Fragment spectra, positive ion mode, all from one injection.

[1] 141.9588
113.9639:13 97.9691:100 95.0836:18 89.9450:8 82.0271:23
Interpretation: Reads as inorganic or metal-containing ion. This scan alone may not settle the call. Eluted at 2.4 min.

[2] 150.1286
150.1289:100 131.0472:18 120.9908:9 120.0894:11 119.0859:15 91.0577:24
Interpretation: Composition C10H16N+; not identified further. Eluted at 2.0 min.

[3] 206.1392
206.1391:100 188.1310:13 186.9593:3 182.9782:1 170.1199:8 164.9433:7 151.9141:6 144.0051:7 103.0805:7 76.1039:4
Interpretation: Composition C9H20NO4+; not identified further. This scan alone may not settle the call. Eluted at 1.9 min.

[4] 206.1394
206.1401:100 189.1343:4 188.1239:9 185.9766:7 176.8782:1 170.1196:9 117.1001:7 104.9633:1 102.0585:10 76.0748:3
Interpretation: Composition C9H20NO4+; not identified further. Eluted at 3.1 min.

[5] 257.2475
257.2477:100[precursor] 179.0358:7 121.1008:35[C9H13+] 111.1158:34[C8H15+] 103.0796:32
Interpretation: Best ion formula, uncertain: C16H33O2+. Eluted at 2.2 min.

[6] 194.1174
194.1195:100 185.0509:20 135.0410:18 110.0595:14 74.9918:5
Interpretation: Likely formula C11H15NO2 ([M+H]+, ion C11H16NO2+). Eluted at 2.3 min.

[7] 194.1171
194.1190:100[precursor] 138.1261:5[C9H16N+ (loss of C2O2)] 135.0451:48[C8H7O2+ (loss of C3H9N)]
Interpretation: Best ion formula, uncertain: C11H16NO2+. This scan alone may not settle the call. Eluted at 1.7 min.
Ranked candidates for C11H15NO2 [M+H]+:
  0.10 1,3-Benzodioxolylbutanamine, CCC(N)Cc1ccc2c(c1)OCO2
  0.90 other

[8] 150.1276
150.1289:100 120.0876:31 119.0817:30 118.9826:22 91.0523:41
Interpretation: Composition C10H16N+; not identified further. Eluted at 2.5 min.

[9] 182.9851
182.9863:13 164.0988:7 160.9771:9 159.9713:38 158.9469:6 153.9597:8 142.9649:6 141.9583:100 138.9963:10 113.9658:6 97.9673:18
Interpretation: Reads as inorganic or metal-containing ion. Eluted at 2.6 min.

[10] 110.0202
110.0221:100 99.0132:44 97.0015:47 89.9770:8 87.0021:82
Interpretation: Reads as magnesium adduct ion (MgC2H4N3O+). This scan alone may not settle the call. Eluted at 2.4 min.

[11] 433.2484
344.8372:12 230.2773:3 229.1294:16 228.1196:100[C9H19NNaO4+] 227.1322:9 201.1873:3
Interpretation: Tentatively Dexpanthenol, CC(C)(CO)C(O)C(=O)NCCCO or a related isomer (C9H19NO4, [2M+Na]+). This ion alone may not settle the call. Eluted at 2.3 min.

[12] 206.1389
206.1397:100[precursor] 188.1292:8[C9H18NO3+ (loss of H2O)] 171.1570:6 170.1186:21[C9H16NO2+ (loss of 2 H2O)] 113.0594:6[C6H9O2+ (loss of C3H11NO2)] 102.0572:8
Interpretation: Tentatively Dexpanthenol, CC(C)(CO)C(O)C(=O)NCCCO or a related isomer (C9H19NO4, [M+H]+). Eluted at 2.4 min.
Ranked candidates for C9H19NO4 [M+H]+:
  0.32 Dexpanthenol, CC(C)(CO)C(O)C(=O)NCCCO
  0.68 other

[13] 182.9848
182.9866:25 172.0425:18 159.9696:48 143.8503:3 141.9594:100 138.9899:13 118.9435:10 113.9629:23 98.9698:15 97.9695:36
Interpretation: Reads as inorganic or metal-containing ion. Eluted at 2.0 min.

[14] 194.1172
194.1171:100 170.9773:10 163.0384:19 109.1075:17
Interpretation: Best ion formula, uncertain: C11H16NO2+. This scan alone may not settle the call. Eluted at 1.8 min.

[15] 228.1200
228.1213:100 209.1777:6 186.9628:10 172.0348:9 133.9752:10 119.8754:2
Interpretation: Best ion formula, uncertain: C11H18NO4+. This scan alone may not settle the call. Eluted at 2.0 min.

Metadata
Mass spectrometer: maXis
Run type: blank
Title: skin swabs
